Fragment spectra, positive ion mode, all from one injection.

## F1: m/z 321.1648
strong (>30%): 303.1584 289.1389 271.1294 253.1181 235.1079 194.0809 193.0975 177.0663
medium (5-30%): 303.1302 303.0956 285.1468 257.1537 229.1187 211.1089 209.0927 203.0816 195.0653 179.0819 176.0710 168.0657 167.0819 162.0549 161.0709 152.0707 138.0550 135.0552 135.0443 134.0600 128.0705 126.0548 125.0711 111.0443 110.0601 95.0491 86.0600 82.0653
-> Small ions: 167.0819 C8H11N2O2+, 152.0707 C8H10NO2+, 138.0550 C7H8NO2+, 128.0705 C6H10NO2+, 126.0548 C6H8NO2+, 125.0711 C6H9N2O+, 111.0443 C6H7O2+, 110.0601 C6H8NO+, 95.0491 C6H7O+, 86.0600 C4H8NO+, 82.0653 C5H8N+. No formula scored well. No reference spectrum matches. Retention time: 1.2 min.

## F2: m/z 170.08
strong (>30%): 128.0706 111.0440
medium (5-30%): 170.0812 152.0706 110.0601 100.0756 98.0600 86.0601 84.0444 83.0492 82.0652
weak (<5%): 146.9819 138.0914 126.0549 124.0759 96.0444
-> Small ions: 152.0706 C8H10NO2+, 128.0706 C6H10NO2+, 111.0440 C6H7O2+, 110.0601 C6H8NO+, 100.0756 C5H10NO+, 98.0600 C5H8NO+, 86.0601 C4H8NO+, 84.0444 C4H6NO+, 83.0492 C5H7O+, 82.0652 C5H8N+. No formula scored well. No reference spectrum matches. Retention time: 1.3 min.

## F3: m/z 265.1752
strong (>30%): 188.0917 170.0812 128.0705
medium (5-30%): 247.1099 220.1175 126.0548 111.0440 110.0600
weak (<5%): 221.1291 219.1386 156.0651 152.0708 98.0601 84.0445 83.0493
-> No formula scored well. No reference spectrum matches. Retention time: 1.3 min.

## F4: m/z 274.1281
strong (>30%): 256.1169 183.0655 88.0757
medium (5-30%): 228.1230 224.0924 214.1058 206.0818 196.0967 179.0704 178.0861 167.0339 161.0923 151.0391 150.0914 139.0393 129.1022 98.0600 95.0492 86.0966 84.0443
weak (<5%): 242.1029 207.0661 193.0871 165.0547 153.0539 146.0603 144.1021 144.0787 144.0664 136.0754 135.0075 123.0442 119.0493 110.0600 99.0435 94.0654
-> Small ions: 150.0914 C9H12NO+, 139.0393 C7H7O3+, 129.1022 C6H13N2O+, 98.0600 C5H8NO+, 95.0492 C6H7O+, 88.0757 C4H10NO+, 86.0966 C5H12N+, 84.0443 C4H6NO+. Possible markers: 84.0443 (glutamate or glutamine fragment). No formula scored well. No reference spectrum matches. Retention time: 2.2 min.

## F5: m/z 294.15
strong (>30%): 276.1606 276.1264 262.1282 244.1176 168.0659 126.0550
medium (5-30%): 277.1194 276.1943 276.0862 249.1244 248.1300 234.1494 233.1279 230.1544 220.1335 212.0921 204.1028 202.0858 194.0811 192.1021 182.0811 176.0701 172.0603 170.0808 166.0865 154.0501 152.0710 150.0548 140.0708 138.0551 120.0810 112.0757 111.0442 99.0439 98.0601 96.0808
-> Small ions: 138.0551 C7H8NO2+, 120.0810 C8H10N+, 112.0757 C6H10NO+, 111.0442 C6H7O2+, 99.0439 C5H7O2+, 98.0601 C5H8NO+, 96.0808 C6H10N+. Possible markers: 120.0810 (phenylalanine immonium). No formula scored well. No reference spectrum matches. Retention time: 2.5 min.

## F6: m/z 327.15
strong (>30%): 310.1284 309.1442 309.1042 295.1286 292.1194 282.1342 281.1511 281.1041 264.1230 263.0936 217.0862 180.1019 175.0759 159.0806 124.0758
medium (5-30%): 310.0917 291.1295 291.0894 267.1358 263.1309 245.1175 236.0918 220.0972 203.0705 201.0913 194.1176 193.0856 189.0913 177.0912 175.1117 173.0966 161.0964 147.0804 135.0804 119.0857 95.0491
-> Small ions: 135.0804 C9H11O+, 124.0758 C7H10NO+, 119.0857 C9H11+, 95.0491 C6H7O+. No formula scored well. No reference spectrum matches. Retention time: 2.8 min.

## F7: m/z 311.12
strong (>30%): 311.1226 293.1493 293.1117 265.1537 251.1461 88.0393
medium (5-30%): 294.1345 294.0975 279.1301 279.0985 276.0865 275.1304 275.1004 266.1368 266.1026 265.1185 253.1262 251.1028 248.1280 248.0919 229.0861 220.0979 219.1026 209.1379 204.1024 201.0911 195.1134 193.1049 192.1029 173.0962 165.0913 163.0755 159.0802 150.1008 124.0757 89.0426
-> Small ions: 124.0757 C7H10NO+, 88.0393 C3H6NO2+. No formula scored well. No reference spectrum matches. Retention time: 3.1 min.

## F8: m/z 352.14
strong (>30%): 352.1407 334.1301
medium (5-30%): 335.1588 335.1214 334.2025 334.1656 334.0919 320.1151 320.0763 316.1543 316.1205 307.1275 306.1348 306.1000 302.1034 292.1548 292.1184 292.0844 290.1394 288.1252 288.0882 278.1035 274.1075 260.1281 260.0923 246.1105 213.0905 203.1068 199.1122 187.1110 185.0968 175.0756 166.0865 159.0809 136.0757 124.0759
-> Small ions: 166.0865 C9H12NO2+, 136.0757 C8H10NO+, 124.0759 C7H10NO+. No formula scored well. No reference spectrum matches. Retention time: 3.8 min.

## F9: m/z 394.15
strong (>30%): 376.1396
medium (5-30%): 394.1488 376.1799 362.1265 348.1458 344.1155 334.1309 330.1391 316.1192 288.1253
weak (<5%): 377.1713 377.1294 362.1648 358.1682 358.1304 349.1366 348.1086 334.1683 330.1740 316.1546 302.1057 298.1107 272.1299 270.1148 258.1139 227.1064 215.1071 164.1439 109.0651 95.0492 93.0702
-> No formula scored well. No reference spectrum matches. Retention time: 4.1 min.

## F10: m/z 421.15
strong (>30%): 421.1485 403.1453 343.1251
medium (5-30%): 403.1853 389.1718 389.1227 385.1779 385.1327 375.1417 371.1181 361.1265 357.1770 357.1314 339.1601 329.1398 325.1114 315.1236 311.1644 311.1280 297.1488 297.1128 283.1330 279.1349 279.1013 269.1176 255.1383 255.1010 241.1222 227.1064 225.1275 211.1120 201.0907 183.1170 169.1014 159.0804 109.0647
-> Reads as metal adduct ion. Retention time: 5.4 min.

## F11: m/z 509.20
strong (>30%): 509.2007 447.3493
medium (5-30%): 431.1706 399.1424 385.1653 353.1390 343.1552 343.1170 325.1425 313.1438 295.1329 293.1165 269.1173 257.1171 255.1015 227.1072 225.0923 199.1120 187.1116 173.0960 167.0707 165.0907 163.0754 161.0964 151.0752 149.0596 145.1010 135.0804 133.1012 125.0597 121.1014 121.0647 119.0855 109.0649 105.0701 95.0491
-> Small ions: 167.0707 C9H11O3+, 145.1010 C11H13+, 135.0804 C9H11O+, 133.1012 C10H13+, 125.0597 C7H9O2+, 121.1014 C9H13+, 121.0647 C8H9O+, 119.0855 C9H11+, 109.0649 C7H9O+, 105.0701 C8H9+, 95.0491 C6H7O+. No formula scored well. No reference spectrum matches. Retention time: 6.8 min.

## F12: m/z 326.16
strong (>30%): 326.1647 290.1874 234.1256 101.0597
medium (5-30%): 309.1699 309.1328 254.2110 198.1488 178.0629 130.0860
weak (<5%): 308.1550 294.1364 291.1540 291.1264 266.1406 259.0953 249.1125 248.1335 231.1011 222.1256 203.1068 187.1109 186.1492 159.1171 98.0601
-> Small ions: 130.0860 C6H12NO2+, 101.0597 C5H9O2+. No formula scored well. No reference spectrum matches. Retention time: 6.8 min.

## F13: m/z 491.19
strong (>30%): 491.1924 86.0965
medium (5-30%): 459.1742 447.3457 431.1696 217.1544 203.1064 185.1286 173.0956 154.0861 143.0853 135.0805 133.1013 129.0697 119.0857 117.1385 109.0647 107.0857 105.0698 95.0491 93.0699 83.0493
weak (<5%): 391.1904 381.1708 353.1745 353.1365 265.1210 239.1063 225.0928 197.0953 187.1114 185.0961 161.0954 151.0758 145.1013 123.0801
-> Small ions: 154.0861 C8H12NO2+, 151.0758 C9H11O2+, 145.1013 C11H13+, 143.0853 C11H11+, 135.0805 C9H11O+, 133.1013 C10H13+, 129.0697 C10H9+, 123.0801 C8H11O+, 119.0857 C9H11+, 117.1385 C6H17N2+, 109.0647 C7H9O+, 107.0857 C8H11+, 105.0698 C8H9+, 95.0491 C6H7O+, 93.0699 C7H9+, 86.0965 C5H12N+, 83.0493 C5H7O+. Possible markers: 86.0965 (leucine or isoleucine immonium). No formula scored well. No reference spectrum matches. Retention time: 7.6 min.

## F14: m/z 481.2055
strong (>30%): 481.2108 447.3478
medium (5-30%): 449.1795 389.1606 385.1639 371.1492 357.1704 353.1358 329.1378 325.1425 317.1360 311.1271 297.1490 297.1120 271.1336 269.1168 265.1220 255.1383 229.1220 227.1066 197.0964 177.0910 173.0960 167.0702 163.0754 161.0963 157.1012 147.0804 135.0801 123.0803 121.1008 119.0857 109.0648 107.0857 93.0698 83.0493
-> Small ions: 135.0801 C9H11O+, 123.0803 C8H11O+, 121.1008 C9H13+, 119.0857 C9H11+, 109.0648 C7H9O+, 107.0857 C8H11+, 93.0698 C7H9+, 83.0493 C5H7O+. No formula scored well. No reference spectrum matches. Retention time: 7.9 min.

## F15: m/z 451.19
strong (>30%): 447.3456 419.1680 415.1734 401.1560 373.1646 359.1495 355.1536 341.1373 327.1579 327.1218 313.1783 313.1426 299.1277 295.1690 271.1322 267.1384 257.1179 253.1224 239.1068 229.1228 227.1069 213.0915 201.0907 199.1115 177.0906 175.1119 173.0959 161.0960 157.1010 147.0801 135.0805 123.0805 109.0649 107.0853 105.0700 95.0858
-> Small ions: 135.0805 C9H11O+, 123.0805 C8H11O+, 109.0649 C7H9O+, 107.0853 C8H11+, 105.0700 C8H9+, 95.0858 C7H11+. No formula scored well. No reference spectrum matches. Retention time: 8.4 min.

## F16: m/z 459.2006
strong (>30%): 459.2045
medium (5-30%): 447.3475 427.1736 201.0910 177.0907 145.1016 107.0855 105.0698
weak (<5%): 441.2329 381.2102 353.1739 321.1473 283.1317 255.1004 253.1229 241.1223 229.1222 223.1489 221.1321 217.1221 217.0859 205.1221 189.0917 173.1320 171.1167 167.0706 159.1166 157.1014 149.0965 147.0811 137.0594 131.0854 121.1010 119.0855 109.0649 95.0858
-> Small ions: 173.1320 C13H17+, 171.1167 C13H15+, 167.0706 C9H11O3+, 159.1166 C12H15+, 149.0965 C10H13O+, 145.1016 C11H13+, 131.0854 C10H11+, 121.1010 C9H13+, 119.0855 C9H11+, 109.0649 C7H9O+, 107.0855 C8H11+, 105.0698 C8H9+, 95.0858 C7H11+. No formula scored well. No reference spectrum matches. Retention time: 8.5 min.

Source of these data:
Source given for the study: environmental samples
Instrument: Q Exactive
Method: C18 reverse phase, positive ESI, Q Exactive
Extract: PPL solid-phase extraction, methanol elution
Latitude and longitude as deposited: 34.85 N, 121.42 W
Material: seawater dissolved organic matter
Data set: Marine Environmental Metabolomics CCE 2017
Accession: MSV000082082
